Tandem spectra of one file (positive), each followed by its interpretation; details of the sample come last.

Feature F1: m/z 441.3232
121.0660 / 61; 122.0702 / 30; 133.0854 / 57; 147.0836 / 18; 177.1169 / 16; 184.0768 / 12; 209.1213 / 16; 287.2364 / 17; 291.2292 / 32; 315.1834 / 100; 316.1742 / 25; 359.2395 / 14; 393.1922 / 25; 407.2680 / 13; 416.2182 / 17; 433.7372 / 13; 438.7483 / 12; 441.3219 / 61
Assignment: Tentative composition C25H45O6+. Much of the strong signal is not assigned to this ion. It comes off at 5.1 min.

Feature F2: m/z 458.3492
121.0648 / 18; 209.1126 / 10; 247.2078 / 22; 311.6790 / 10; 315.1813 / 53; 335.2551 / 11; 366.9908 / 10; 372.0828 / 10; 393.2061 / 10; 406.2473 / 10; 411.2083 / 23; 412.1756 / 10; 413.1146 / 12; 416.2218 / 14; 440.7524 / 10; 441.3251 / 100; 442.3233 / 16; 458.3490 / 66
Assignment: Composition C25H48NO6+; not identified further. This scan alone may not settle the call. It comes off at 5.1 min.

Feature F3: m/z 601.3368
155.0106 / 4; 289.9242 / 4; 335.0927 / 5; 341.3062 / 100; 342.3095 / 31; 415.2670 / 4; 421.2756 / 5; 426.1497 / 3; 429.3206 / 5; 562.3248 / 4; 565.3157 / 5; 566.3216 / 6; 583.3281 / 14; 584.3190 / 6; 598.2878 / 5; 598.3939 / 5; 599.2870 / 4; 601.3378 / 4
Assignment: Tentatively the lipid LPI 18:0 (C27H53O12P, [M+H]+). This scan alone may not settle the call. Confidence 0.69. It comes off at 5.1 min.

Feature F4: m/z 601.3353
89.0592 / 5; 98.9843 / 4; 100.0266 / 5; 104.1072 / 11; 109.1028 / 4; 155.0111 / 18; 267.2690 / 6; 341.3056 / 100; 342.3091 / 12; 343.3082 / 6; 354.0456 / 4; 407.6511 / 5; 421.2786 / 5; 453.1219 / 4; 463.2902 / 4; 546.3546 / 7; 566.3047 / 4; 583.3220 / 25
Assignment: Likely the lipid LPI 18:0 (C27H53O12P, [M+H]+). Confidence 0.74. It comes off at 5.1 min.

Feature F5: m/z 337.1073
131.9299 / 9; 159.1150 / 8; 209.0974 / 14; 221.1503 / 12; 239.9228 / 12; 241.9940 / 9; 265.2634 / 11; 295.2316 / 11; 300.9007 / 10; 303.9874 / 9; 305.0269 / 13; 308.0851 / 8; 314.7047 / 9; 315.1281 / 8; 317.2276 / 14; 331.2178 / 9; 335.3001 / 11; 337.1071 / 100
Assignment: Tentative composition C18H18NaO5+. This scan alone may not settle the call. It comes off at 5.2 min.

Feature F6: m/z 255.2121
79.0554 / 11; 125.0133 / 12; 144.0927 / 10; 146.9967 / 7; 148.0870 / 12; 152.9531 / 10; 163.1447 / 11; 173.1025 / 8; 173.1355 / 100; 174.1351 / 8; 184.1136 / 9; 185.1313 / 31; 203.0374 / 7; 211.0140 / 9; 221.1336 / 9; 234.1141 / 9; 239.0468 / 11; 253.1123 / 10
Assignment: Tentative composition C19H27+. This scan alone may not settle the call. Much of the strong signal is not assigned to this ion. It comes off at 5.2 min.

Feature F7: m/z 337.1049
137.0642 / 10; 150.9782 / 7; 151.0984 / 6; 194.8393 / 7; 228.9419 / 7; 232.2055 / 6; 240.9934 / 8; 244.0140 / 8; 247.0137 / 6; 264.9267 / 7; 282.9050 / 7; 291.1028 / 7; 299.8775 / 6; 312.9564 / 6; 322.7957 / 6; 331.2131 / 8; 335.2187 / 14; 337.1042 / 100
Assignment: Tentative composition C18H18NaO5+. This scan alone may not settle the call. It comes off at 5.2 min.

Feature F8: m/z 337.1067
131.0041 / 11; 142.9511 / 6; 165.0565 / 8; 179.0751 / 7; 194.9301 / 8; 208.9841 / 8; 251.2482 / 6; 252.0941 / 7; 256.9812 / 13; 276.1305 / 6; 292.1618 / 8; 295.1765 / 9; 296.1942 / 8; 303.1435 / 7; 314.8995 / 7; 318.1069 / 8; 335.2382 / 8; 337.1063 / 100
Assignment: Tentative composition C18H18NaO5+. This scan alone may not settle the call. It comes off at 5.2 min.

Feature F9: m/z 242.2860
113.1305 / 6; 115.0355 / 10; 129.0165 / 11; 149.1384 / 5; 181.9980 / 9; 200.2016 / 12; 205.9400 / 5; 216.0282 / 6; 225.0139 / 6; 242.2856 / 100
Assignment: Tentative composition C16H36N+. This scan alone may not settle the call. It comes off at 5.3 min.

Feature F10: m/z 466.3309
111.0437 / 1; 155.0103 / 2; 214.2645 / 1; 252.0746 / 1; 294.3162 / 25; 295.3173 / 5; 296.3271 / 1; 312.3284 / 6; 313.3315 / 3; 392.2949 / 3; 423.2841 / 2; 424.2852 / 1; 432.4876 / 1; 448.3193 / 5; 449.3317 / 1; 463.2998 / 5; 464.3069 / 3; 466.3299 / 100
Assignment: Tentatively the lipid LPE O-18:1 (C23H48NO6P, [M+H]+). This scan alone may not settle the call. Confidence 0.54. It comes off at 5.3 min.

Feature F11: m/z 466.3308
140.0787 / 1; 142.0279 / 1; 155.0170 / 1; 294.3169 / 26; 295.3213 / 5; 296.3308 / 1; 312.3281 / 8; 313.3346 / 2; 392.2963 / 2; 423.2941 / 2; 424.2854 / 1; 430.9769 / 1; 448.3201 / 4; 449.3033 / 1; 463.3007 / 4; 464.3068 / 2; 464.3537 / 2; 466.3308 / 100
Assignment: Tentatively the lipid LPE O-18:1 (C23H48NO6P, [M+H]+). This scan alone may not settle the call. Confidence 0.54. It comes off at 5.3 min.

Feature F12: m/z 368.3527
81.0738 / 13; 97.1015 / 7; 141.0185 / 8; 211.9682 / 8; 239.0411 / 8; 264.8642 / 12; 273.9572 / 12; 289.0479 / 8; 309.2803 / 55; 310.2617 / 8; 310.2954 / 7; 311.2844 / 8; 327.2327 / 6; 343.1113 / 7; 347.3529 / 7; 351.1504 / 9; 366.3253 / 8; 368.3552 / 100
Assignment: Tentative composition C23H46NO2+. It comes off at 5.3 min.

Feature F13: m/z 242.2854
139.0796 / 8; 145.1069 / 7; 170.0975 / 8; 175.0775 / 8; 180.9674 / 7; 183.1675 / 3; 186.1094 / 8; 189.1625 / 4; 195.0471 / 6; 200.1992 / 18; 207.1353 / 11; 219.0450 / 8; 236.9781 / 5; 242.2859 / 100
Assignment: Tentative composition C16H36N+. It comes off at 5.3 min.

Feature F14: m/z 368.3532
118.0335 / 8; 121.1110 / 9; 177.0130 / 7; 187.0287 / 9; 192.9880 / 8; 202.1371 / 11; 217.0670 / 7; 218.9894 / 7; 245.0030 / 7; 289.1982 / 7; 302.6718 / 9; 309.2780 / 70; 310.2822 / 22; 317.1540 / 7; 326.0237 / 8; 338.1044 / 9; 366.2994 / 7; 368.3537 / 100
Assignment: Tentative composition C23H46NO2+. It comes off at 5.3 min.

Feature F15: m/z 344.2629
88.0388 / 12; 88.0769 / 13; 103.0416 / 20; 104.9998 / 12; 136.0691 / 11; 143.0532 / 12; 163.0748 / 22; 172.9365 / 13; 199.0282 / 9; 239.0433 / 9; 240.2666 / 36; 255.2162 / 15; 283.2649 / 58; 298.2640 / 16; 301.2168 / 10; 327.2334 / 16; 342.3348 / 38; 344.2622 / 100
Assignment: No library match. No confident formula. Low-mass fragments fit 88.0388 C3H6NO2+. It comes off at 5.3 min.

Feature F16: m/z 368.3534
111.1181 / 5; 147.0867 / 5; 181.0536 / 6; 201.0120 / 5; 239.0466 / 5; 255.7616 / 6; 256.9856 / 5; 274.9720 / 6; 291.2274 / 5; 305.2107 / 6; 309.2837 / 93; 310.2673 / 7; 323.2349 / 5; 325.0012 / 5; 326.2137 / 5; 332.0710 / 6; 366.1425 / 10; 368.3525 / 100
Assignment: Tentative composition C23H46NO2+. Much of the strong signal is not assigned to this ion. It comes off at 5.3 min.

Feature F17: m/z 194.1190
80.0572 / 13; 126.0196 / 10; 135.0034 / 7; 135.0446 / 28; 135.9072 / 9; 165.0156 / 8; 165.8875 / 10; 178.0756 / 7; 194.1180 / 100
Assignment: Tentative composition C11H16NO2+. This scan alone may not settle the call. It comes off at 5.3 min.

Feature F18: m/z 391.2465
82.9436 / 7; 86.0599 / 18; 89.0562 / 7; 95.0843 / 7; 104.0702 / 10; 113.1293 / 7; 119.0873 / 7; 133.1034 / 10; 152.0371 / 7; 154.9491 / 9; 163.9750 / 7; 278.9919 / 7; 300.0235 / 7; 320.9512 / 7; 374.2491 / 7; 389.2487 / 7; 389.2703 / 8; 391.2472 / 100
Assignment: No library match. No confident formula. Low-mass fragments fit 104.0702 C4H10NO2+, 86.0599 C4H8NO+. It comes off at 5.4 min.

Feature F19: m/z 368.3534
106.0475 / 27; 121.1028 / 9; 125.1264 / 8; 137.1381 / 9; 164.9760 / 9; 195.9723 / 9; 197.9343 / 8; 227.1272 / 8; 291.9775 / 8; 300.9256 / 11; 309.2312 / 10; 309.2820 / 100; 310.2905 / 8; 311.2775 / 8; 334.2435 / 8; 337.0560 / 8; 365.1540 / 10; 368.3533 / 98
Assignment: Tentative composition C23H46NO2+. Much of the strong signal is not assigned to this ion. It comes off at 5.4 min.

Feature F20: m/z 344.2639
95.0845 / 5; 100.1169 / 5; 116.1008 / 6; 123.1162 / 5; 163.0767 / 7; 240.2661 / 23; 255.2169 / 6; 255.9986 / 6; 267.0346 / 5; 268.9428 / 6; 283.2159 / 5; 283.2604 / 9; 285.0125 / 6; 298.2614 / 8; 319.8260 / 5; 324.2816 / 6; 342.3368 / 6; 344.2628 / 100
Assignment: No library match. No confident formula. It comes off at 5.5 min.

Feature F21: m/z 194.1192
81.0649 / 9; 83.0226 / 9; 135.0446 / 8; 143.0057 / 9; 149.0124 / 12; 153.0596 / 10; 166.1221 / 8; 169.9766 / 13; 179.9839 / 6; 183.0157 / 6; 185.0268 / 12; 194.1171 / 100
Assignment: Composition C11H16NO2+; not identified further. This scan alone may not settle the call. It comes off at 5.5 min.

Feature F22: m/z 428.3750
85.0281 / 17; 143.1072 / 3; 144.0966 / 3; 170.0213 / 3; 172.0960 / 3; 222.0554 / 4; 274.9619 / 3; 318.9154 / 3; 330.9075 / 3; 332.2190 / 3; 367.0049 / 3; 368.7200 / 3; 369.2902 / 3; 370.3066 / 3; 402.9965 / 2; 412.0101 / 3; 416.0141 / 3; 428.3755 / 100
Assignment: Tentative composition C25H50NO4+. It comes off at 5.5 min.

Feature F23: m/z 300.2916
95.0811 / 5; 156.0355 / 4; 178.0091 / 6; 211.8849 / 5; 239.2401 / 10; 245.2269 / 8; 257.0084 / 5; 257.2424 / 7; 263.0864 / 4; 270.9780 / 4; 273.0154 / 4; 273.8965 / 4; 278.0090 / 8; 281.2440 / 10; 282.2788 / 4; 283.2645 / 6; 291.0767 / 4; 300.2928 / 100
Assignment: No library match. No confident formula. Losses from the precursor: NH3 to 283.2645. It comes off at 5.6 min.

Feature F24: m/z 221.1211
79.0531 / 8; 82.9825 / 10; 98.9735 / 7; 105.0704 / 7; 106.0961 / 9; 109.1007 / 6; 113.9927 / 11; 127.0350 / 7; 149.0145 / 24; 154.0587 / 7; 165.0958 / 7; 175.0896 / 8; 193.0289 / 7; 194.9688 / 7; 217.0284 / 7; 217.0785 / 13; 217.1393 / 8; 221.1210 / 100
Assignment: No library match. No confident formula. It comes off at 5.7 min.

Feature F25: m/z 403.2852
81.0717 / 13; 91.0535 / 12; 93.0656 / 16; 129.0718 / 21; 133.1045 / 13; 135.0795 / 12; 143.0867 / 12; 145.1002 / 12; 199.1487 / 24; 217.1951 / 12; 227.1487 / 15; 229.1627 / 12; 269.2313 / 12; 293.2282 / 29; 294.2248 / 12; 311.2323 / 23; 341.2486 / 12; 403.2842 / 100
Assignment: Composition C25H39O4+; not identified further. It comes off at 5.7 min.

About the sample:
Sample origin: Mus musculus
MS platform: Bruker impact HD (Q-TOF)
Preparation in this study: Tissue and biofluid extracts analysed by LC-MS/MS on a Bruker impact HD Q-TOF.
Material: maternal brain
Treatment: saline (vehicle control)
Time: embryonic day 17.5
Title: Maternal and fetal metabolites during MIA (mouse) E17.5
